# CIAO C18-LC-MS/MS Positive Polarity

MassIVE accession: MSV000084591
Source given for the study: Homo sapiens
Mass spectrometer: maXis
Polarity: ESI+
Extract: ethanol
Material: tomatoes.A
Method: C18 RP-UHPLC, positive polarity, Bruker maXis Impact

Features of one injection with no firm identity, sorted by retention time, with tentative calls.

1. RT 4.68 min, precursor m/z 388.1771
(154.074 4)
(155.083 5)
(182.073 5)
(183.082 11) C13H11O+
(227.071 37) C14H11O3+ (loss of C7H15NO3)
(228.073 8)
(257.081 100) C15H13O4+ (loss of C6H13NO2)
(258.082 13)
Annotation: Likely formula C21H22O6 ([M+NH4]+, ion C21H26NO6+). (p = 0.86)

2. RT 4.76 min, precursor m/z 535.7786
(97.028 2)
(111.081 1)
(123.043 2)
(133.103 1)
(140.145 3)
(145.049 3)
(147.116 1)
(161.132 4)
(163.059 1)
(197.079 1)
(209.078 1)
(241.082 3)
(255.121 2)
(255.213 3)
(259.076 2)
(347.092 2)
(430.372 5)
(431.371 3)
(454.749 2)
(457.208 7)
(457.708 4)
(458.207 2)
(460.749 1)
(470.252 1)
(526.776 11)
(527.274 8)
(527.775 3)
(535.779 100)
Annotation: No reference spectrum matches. No formula scored well. Low-mass fragments fit 161.132 C12H17+, 111.081 C7H11O+.

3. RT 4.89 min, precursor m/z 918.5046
(91.039 2) C3H7O3+
(121.101 2) C9H13+
(127.041 2)
(140.104 2)
(145.049 11) C6H9O4+
(147.045 4)
(163.059 9)
(255.212 3) C19H27+
(256.217 2)
(273.076 10) C15H13O5+
(273.216 4)
(295.055 4)
(414.333 5)
(415.339 2)
(432.343 10)
(433.346 4)
(514.211 2) C20H36NO14+
(583.092 2)
(585.230 3)
(635.244 4) C27H41NO16+•
(644.012 3)
(667.274 6)
(883.293 2)
(900.492 6) C45H74NO17+ (loss of H2O)
(901.504 5) C45H75NO17+•
(915.322 7)
(916.320 2)
(918.505 100) precursor
Annotation: Best ion formula, uncertain: C45H76NO18+. (p = 0.52)

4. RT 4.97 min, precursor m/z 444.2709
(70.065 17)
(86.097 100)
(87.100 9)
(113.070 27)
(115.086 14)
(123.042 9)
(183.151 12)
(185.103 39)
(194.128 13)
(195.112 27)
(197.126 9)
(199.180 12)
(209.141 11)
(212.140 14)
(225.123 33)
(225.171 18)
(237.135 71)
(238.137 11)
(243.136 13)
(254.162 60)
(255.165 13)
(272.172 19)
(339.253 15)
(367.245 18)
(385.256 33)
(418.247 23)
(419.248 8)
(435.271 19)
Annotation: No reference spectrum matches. No formula scored well. Low-mass fragments fit 115.086 C5H11N2O+, 113.070 C5H9N2O+, 86.097 C5H12N+, 70.065 C4H8N+.

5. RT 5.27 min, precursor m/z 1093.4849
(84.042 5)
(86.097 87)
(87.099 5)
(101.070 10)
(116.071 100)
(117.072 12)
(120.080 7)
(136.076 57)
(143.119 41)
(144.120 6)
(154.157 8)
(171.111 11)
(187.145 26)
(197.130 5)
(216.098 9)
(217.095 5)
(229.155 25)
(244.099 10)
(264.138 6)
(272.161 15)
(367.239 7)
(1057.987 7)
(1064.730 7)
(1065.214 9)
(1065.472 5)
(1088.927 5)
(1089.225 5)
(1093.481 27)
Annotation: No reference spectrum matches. No formula scored well. Low-mass fragments fit 143.119 C7H15N2O+, 136.076 C8H10NO+, 120.080 C8H10N+, 116.071 C5H10NO2+, 86.097 C5H12N+.

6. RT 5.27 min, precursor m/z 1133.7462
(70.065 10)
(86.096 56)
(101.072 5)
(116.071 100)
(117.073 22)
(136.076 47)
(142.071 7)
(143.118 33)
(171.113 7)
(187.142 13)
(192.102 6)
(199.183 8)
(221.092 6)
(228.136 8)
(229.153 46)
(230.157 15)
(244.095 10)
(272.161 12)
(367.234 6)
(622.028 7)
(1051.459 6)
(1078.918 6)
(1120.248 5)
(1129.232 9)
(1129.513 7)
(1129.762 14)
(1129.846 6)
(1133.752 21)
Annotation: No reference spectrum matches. No formula scored well. Low-mass fragments fit 171.113 C8H15N2O2+, 143.118 C7H15N2O+, 136.076 C8H10NO+, 116.071 C5H10NO2+, 101.072 C4H9N2O+, 86.096 C5H12N+, 70.065 C4H8N+.

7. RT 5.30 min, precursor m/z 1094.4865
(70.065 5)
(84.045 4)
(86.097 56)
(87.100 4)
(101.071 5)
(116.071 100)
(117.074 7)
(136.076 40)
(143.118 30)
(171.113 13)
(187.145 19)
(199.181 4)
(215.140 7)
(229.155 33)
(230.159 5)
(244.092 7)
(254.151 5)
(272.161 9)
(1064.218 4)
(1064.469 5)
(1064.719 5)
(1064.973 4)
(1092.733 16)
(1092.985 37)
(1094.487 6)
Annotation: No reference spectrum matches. No formula scored well. Low-mass fragments fit 171.113 C8H15N2O2+, 143.118 C7H15N2O+, 136.076 C8H10NO+, 116.071 C5H10NO2+, 101.071 C4H9N2O+, 86.097 C5H12N+, 70.065 C4H8N+.

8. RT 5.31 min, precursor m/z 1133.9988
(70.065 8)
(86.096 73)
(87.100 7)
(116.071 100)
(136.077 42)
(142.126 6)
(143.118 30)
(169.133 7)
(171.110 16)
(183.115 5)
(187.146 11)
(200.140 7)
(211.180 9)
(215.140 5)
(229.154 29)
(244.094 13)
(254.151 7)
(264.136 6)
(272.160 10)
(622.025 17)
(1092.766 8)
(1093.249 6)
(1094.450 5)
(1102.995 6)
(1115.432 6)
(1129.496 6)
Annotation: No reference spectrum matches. No formula scored well. Low-mass fragments fit 143.118 C7H15N2O+, 116.071 C5H10NO2+, 86.096 C5H12N+, 70.065 C4H8N+.

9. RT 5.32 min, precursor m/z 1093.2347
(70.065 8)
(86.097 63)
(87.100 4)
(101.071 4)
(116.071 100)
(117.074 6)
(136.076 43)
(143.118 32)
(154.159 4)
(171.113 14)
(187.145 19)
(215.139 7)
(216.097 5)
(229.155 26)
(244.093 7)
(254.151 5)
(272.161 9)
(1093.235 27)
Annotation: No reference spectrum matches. No formula scored well. Low-mass fragments fit 143.118 C7H15N2O+, 136.076 C8H10NO+, 116.071 C5H10NO2+, 86.097 C5H12N+, 70.065 C4H8N+.

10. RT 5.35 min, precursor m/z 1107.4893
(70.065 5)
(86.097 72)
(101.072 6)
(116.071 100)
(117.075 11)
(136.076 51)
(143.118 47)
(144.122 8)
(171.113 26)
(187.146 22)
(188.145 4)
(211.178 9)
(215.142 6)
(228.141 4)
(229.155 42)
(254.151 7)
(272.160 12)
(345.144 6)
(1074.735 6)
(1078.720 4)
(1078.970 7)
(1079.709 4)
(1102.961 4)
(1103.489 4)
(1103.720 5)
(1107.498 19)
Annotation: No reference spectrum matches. No formula scored well. Low-mass fragments fit 171.113 C8H15N2O2+, 143.118 C7H15N2O+, 136.076 C8H10NO+, 116.071 C5H10NO2+, 86.097 C5H12N+, 70.065 C4H8N+.

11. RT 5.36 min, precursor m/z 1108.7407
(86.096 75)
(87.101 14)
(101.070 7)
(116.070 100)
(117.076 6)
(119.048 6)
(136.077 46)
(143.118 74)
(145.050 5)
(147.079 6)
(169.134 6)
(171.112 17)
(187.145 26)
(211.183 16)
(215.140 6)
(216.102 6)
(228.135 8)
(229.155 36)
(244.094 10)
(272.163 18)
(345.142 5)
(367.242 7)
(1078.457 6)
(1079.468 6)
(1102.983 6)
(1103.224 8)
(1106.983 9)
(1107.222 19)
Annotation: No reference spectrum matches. No formula scored well. Low-mass fragments fit 169.134 C9H17N2O+, 116.070 C5H10NO2+, 86.096 C5H12N+.

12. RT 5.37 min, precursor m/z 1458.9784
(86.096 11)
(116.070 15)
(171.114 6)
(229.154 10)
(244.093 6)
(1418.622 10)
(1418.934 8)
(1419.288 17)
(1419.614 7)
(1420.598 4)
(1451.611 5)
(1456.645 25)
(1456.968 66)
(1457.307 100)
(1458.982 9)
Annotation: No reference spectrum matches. No formula scored well. Low-mass fragments fit 116.070 C5H10NO2+, 86.096 C5H12N+.

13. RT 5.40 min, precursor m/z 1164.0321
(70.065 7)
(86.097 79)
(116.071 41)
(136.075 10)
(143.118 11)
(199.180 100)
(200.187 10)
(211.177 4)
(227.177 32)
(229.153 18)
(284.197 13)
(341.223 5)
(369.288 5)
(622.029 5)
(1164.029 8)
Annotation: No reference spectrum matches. No formula scored well. Low-mass fragments fit 143.118 C7H15N2O+, 116.071 C5H10NO2+, 86.097 C5H12N+, 70.065 C4H8N+.

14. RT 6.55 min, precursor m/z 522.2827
(81.071 11)
(95.085 5) C7H11+
(107.084 4)
(119.084 5)
(123.041 8)
(123.077 5)
(123.117 5) C9H15+
(184.073 10) C5H15NO4P+
(209.077 8)
(235.133 5) C14H19O3+
(239.086 4) C19H11+
(251.129 6) C14H19O4+
(279.119 4)
(337.274 100) C21H37O3+ (loss of C3H8NO6P)
(338.277 20)
(350.267 5)
Annotation: Best ion formula, uncertain: C24H45NO9P+. The call may need more than this one scan. (p = 0.57)

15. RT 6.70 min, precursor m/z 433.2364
(79.054 16) C6H7+
(91.053 7) C7H7+
(93.071 15) C7H9+
(95.085 22) C7H11+
(98.985 33) H4O4P+
(107.084 22)
(108.087 7)
(109.101 13) C8H13+
(119.086 15) C9H11+
(123.040 12)
(123.117 7) C9H15+
(133.099 14)
(135.119 22)
(136.049 10)
(137.095 9)
(137.132 9) C10H17+
(145.101 7) C11H13+
(149.135 12)
(155.009 8)
(159.116 13) C12H15+
(163.149 14)
(165.054 7) C9H9O3+
(173.132 17) C13H17+
(243.211 10) C18H27+ (loss of C3H11O7P)
(261.223 34)
(265.101 8)
(335.259 100) C21H35O3+ (loss of H3PO4)
(336.263 16)
Annotation: Likely the lipid LPA 18:3 (C21H37O7P, [M+H]+). (p = 0.76)

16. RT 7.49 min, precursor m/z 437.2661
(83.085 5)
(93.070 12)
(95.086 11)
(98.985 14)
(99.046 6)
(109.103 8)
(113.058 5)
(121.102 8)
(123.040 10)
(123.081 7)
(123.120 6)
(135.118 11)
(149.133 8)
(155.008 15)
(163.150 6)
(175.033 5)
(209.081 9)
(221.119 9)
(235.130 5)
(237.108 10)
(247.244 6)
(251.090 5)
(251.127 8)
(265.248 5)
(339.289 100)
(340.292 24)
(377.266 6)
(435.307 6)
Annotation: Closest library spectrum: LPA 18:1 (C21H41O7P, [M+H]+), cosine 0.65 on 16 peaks; too weak to name it. No formula scored well. Mass differences fit H3PO4 to 339.289. Low-mass fragments fit 149.133 C11H17+, 135.118 C10H15+, 121.102 C9H13+, 95.086 C7H11+, 93.070 C7H9+, 83.085 C6H11+.

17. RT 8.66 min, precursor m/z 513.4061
(123.041 9)
(123.081 4) C8H11O+
(137.055 5)
(160.076 100) C10H10NO+
(161.079 12)
(177.102 12) C10H13N2O+
(181.082 7)
(195.102 5) C11H15O3+
(197.081 5)
(209.079 8)
(223.096 4)
(237.110 5)
(267.122 8)
(381.189 4)
(495.396 5) C32H51N2O2+ (loss of H2O)
(496.378 5) C32H50NO3+ (loss of NH3)
Annotation: Likely formula C32H52N2O3 ([M+H]+, ion C32H53N2O3+). Likely class: Indoles and derivatives. (p = 0.83)

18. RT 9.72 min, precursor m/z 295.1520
(93.070 10) C7H9+
(95.087 16)
(107.086 7) C8H11+ (loss of C6H13NaO5)
(111.079 13)
(123.042 17) C5H8NaO2+ (loss of C9H16O3)
(123.080 20) C8H11O+ (loss of C6H13NaO4)
(137.099 8)
(151.112 14) C10H15O+ (loss of C4H9NaO4)
(161.094 8) C9H14NaO+ (loss of C5H10O4)
(165.053 7)
(165.087 6)
(177.087 13)
(179.069 88) C8H12NaO3+ (loss of C6H12O2)
(179.105 9) C9H16NaO2+ (loss of C5H8O3)
(180.069 8)
(181.087 16) C10H13O3+ (loss of C4H11NaO2)
(191.106 10) C12H15O2+ (loss of C2H9NaO3)
(195.100 15) C9H16NaO3+ (loss of C5H8O2)
(207.102 8) C12H15O3+ (loss of C2H9NaO2)
(221.119 9)
(235.092 22)
(235.135 8)
(237.110 100) C11H18NaO4+ (loss of C3H6O)
(239.118 9)
(249.107 7)
(293.139 19)
(293.172 8)
(295.149 25) precursor
Annotation: Best ion formula, uncertain: C14H24NaO5+. A better scan would help confirm this. (p = 0.78).
Chance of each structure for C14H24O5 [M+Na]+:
1,2-bis[(4S)-2,2-dimethyl-1,3-dioxolan-4-yl]but-3-en-2-ol, C=CC(O)(CC1COC(C)(C)O1)C1COC(C)(C)O1, p=0.12
not listed, p=0.88

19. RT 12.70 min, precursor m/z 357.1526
(93.071 7)
(113.060 8) C6H9O2+
(121.062 9) C6H10NaO+
(123.041 34)
(124.044 6)
(165.053 10) C7H10NaO3+ (loss of C8H16O5)
(177.095 6)
(179.068 11) C8H12NaO3+ (loss of C7H14O5)
(179.103 7)
(181.083 15) C8H14NaO3+ (loss of C7H12O5)
(191.070 11) C11H11O3+ (loss of C4H15NaO5)
(193.085 12)
(197.077 23)
(198.081 7)
(209.079 100) C9H14NaO4+ (loss of C6H12O4)
(210.081 8)
(223.099 18)
(225.075 8)
(237.109 6) C11H18NaO4+ (loss of C4H8O4)
(251.088 7) C11H16NaO5+ (loss of C4H10O3)
(255.124 7)
(265.104 14) C12H18NaO5+ (loss of C3H8O3)
(267.122 13)
(283.114 17) C12H20NaO6+ (loss of C3H6O2)
(325.123 7)
(325.159 5)
(355.175 7)
(357.155 7) precursor
Annotation: Likely formula C15H26O8 ([M+Na]+, ion C15H26NaO8+). (p = 0.81)
